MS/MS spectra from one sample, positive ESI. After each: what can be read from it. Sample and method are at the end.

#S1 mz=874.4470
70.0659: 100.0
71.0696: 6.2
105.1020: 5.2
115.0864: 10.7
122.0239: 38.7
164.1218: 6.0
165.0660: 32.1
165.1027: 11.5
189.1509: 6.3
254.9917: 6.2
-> Low-mass fragments fit 115.0864 C5H11N2O+, 105.1020 C4H13N2O+, 70.0659 C4H8N+. Commonly read as 70.0659 (proline immonium), though other structures fit. RT = 12.6 min

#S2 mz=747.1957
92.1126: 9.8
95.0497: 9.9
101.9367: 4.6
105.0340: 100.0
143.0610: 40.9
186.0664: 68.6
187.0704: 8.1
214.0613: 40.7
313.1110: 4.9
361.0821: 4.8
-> Low-mass fragments fit 143.0610 C9H7N2+, 95.0497 C6H7O+. RT = 12.8 min

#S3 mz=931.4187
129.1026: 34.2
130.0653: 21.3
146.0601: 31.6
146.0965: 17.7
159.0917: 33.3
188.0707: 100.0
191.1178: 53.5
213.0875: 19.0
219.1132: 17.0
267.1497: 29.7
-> Low-mass fragments fit 159.0917 C10H11N2+, 146.0965 C10H12N+, 130.0653 C9H8N+, 129.1026 C6H13N2O+. Commonly read as 159.0917 (tryptophan immonium), 130.0653 (indole methylene), though other structures fit. RT = 12.5 min

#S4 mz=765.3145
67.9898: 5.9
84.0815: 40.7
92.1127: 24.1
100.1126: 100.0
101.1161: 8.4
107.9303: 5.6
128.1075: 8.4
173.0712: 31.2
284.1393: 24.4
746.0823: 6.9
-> Low-mass fragments fit 128.1075 C7H14NO+, 100.1126 C6H14N+, 84.0815 C5H10N+. Commonly read as 84.0815 (lysine or pipecolate immonium), though other structures fit. RT = 12.4 min

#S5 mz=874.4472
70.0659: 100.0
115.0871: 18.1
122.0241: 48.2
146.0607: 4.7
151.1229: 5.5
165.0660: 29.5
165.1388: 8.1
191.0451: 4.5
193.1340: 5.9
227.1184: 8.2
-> Low-mass fragments fit 165.1388 C10H17N2+, 151.1229 C9H15N2+, 115.0871 C5H11N2O+, 70.0659 C4H8N+. Commonly read as 70.0659 (proline immonium), though other structures fit. RT = 12.8 min

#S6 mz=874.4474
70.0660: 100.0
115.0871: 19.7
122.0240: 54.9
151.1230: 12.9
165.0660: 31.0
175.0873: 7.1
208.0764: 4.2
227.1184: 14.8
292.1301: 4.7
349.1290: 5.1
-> Low-mass fragments fit 151.1230 C9H15N2+, 115.0871 C5H11N2O+, 70.0660 C4H8N+. Commonly read as 70.0660 (proline immonium), though other structures fit. RT = 12.7 min

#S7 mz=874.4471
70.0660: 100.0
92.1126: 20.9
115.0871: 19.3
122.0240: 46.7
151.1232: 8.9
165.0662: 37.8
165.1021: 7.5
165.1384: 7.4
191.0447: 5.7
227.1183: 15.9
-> Low-mass fragments fit 151.1232 C9H15N2+, 115.0871 C5H11N2O+, 70.0660 C4H8N+. Commonly read as 70.0660 (proline immonium), though other structures fit. RT = 12.6 min

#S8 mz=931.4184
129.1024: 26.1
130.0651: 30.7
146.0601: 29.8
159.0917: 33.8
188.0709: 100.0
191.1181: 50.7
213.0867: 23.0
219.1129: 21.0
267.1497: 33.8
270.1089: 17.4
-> Low-mass fragments fit 159.0917 C10H11N2+, 130.0651 C9H8N+. Commonly read as 159.0917 (tryptophan immonium), 130.0651 (indole methylene), though other structures fit. RT = 12.5 min

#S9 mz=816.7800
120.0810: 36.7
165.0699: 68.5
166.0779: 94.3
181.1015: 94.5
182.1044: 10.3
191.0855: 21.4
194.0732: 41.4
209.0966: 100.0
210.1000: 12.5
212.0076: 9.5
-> Low-mass fragments fit 120.0810 C8H10N+. Commonly read as 120.0810 (phenylalanine immonium), though other structures fit. RT = 12.3 min

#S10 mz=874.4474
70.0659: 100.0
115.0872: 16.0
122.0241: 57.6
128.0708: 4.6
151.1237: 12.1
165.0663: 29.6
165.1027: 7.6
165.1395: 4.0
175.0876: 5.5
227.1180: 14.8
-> Low-mass fragments fit 165.1027 C9H13N2O+, 151.1237 C9H15N2+, 115.0872 C5H11N2O+, 70.0659 C4H8N+. Commonly read as 70.0659 (proline immonium), though other structures fit. RT = 12.7 min

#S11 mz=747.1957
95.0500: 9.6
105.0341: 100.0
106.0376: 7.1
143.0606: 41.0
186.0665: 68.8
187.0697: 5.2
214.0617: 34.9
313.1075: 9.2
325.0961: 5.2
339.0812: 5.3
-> Low-mass fragments fit 143.0606 C9H7N2+, 95.0500 C6H7O+. RT = 12.8 min

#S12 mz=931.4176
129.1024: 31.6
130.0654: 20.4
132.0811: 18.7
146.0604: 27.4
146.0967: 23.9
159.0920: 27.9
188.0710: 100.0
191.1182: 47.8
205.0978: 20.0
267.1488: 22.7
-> Low-mass fragments fit 159.0920 C10H11N2+, 146.0967 C10H12N+, 132.0811 C9H10N+, 130.0654 C9H8N+. Commonly read as 159.0920 (tryptophan immonium), 130.0654 (indole methylene), though other structures fit. RT = 12.6 min

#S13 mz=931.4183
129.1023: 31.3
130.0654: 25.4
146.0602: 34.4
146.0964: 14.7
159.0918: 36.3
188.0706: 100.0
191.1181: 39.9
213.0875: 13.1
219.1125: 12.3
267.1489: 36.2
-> Low-mass fragments fit 159.0918 C10H11N2+, 146.0964 C10H12N+, 130.0654 C9H8N+. Commonly read as 159.0918 (tryptophan immonium), 130.0654 (indole methylene), though other structures fit. RT = 12.6 min

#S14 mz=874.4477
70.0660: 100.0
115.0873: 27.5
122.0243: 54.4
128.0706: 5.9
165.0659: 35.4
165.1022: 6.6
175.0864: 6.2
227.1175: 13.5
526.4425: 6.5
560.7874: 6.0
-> Low-mass fragments fit 115.0873 C5H11N2O+, 70.0660 C4H8N+. Commonly read as 70.0660 (proline immonium), though other structures fit. RT = 12.6 min

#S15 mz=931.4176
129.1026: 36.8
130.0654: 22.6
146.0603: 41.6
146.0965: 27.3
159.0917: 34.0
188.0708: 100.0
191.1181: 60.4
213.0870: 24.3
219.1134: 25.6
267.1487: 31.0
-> Low-mass fragments fit 159.0917 C10H11N2+, 146.0965 C10H12N+, 130.0654 C9H8N+, 129.1026 C6H13N2O+. Commonly read as 159.0917 (tryptophan immonium), 130.0654 (indole methylene), though other structures fit. RT = 12.6 min

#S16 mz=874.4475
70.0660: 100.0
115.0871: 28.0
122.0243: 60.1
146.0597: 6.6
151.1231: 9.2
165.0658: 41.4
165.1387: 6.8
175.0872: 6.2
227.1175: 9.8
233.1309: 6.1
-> Low-mass fragments fit 165.1387 C10H17N2+, 151.1231 C9H15N2+, 115.0871 C5H11N2O+, 70.0660 C4H8N+. Commonly read as 70.0660 (proline immonium), though other structures fit. RT = 12.7 min

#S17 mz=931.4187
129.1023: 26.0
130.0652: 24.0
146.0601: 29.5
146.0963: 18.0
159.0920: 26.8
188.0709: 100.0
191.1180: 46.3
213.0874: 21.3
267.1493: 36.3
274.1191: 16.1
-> Low-mass fragments fit 159.0920 C10H11N2+, 146.0963 C10H12N+, 130.0652 C9H8N+. Commonly read as 159.0920 (tryptophan immonium), 130.0652 (indole methylene), though other structures fit. RT = 12.5 min

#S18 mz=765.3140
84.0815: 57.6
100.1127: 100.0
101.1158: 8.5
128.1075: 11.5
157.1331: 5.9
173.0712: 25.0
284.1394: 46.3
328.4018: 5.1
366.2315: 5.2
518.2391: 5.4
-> Low-mass fragments fit 128.1075 C7H14NO+, 100.1127 C6H14N+, 84.0815 C5H10N+. Commonly read as 84.0815 (lysine or pipecolate immonium), though other structures fit. RT = 12.4 min

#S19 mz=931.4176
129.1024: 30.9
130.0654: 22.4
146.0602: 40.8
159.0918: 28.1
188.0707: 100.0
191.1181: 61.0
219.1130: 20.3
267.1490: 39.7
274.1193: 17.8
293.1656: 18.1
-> Low-mass fragments fit 159.0918 C10H11N2+, 130.0654 C9H8N+. Commonly read as 159.0918 (tryptophan immonium), 130.0654 (indole methylene), though other structures fit. RT = 12.6 min

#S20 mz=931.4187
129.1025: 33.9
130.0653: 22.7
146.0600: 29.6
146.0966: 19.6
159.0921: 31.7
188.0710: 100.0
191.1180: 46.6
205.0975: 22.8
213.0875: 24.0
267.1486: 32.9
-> Low-mass fragments fit 159.0921 C10H11N2+, 146.0966 C10H12N+, 130.0653 C9H8N+, 129.1025 C6H13N2O+. Commonly read as 159.0921 (tryptophan immonium), 130.0653 (indole methylene), though other structures fit. RT = 12.5 min

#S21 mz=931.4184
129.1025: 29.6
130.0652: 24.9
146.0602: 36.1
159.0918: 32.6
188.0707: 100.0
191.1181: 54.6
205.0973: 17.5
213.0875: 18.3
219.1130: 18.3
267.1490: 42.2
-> Low-mass fragments fit 159.0918 C10H11N2+, 130.0652 C9H8N+. Commonly read as 159.0918 (tryptophan immonium), 130.0652 (indole methylene), though other structures fit. RT = 12.6 min

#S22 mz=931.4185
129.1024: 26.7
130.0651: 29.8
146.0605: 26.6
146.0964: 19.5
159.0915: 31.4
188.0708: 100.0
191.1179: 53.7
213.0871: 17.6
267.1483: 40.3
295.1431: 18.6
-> Low-mass fragments fit 146.0964 C10H12N+, 130.0651 C9H8N+. Commonly read as 130.0651 (indole methylene), though other structures fit. RT = 12.5 min

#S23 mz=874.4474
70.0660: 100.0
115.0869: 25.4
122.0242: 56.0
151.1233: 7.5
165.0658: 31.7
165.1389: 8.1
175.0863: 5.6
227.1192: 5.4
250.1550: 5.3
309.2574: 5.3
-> Low-mass fragments fit 165.1389 C10H17N2+, 151.1233 C9H15N2+, 115.0869 C5H11N2O+, 70.0660 C4H8N+. Commonly read as 70.0660 (proline immonium), though other structures fit. RT = 12.8 min

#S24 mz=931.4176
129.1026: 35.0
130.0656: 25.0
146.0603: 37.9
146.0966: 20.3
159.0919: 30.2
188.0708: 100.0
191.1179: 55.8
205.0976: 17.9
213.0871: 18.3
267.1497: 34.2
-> Low-mass fragments fit 159.0919 C10H11N2+, 146.0966 C10H12N+, 130.0656 C9H8N+, 129.1026 C6H13N2O+. Commonly read as 159.0919 (tryptophan immonium), 130.0656 (indole methylene), though other structures fit. RT = 12.6 min

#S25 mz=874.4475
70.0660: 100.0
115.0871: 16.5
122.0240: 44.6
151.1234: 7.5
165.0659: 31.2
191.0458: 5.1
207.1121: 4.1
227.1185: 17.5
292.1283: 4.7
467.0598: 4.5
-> Low-mass fragments fit 151.1234 C9H15N2+, 115.0871 C5H11N2O+, 70.0660 C4H8N+. Commonly read as 70.0660 (proline immonium), though other structures fit. RT = 12.7 min

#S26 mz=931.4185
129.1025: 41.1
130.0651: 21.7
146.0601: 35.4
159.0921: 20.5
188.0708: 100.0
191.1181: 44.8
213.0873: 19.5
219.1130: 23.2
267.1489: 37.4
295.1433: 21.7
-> Low-mass fragments fit 159.0921 C10H11N2+, 130.0651 C9H8N+, 129.1025 C6H13N2O+. Commonly read as 159.0921 (tryptophan immonium), 130.0651 (indole methylene), though other structures fit. RT = 12.5 min

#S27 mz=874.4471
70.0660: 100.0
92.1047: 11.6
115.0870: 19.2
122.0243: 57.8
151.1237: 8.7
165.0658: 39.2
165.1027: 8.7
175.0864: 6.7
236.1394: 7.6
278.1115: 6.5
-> Low-mass fragments fit 151.1237 C9H15N2+, 115.0870 C5H11N2O+, 70.0660 C4H8N+. Commonly read as 70.0660 (proline immonium), though other structures fit. RT = 12.6 min

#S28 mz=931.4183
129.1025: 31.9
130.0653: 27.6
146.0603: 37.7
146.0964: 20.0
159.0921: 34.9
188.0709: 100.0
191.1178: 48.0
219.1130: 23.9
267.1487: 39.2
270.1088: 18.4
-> Low-mass fragments fit 159.0921 C10H11N2+, 146.0964 C10H12N+, 130.0653 C9H8N+. Commonly read as 159.0921 (tryptophan immonium), 130.0653 (indole methylene), though other structures fit. RT = 12.6 min

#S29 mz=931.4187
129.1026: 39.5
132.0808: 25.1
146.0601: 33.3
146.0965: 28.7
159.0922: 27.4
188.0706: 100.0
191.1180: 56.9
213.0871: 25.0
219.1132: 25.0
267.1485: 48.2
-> Low-mass fragments fit 159.0922 C10H11N2+, 146.0965 C10H12N+, 132.0808 C9H10N+, 129.1026 C6H13N2O+. Commonly read as 159.0922 (tryptophan immonium), though other structures fit. RT = 12.5 min

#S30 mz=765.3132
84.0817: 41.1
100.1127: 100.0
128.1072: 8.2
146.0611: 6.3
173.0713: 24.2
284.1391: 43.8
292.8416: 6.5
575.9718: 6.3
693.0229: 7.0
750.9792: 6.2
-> Low-mass fragments fit 100.1127 C6H14N+, 84.0817 C5H10N+. Commonly read as 84.0817 (lysine or pipecolate immonium), though other structures fit. RT = 12.6 min

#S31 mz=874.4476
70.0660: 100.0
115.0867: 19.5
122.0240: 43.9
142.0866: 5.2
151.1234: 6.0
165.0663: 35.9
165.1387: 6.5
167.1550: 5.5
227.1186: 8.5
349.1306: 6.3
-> Low-mass fragments fit 167.1550 C10H19N2+, 165.1387 C10H17N2+, 151.1234 C9H15N2+, 115.0867 C5H11N2O+, 70.0660 C4H8N+. Commonly read as 70.0660 (proline immonium), though other structures fit. RT = 12.8 min

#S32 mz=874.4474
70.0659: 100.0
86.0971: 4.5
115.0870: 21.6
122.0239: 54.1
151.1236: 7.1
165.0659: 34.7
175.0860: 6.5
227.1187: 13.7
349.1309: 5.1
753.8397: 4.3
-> Low-mass fragments fit 151.1236 C9H15N2+, 115.0870 C5H11N2O+, 70.0659 C4H8N+. Commonly read as 70.0659 (proline immonium), though other structures fit. RT = 12.7 min

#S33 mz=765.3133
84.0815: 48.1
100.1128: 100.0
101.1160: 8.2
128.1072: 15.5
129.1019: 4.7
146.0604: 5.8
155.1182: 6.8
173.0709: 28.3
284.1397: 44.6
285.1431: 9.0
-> Low-mass fragments fit 100.1128 C6H14N+, 84.0815 C5H10N+. Commonly read as 84.0815 (lysine or pipecolate immonium), though other structures fit. RT = 12.5 min

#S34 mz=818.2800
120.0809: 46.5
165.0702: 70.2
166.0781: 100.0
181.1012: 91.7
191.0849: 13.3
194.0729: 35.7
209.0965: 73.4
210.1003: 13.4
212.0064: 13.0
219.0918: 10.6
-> Low-mass fragments fit 120.0809 C8H10N+. Commonly read as 120.0809 (phenylalanine immonium), though other structures fit. RT = 12.3 min

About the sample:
Organism or sample type: Theonella swinhoei
MS platform: Q Exactive
Preparation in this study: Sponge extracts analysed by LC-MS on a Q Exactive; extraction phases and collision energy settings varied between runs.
Title: Theonella swinhoei (white chemotype)
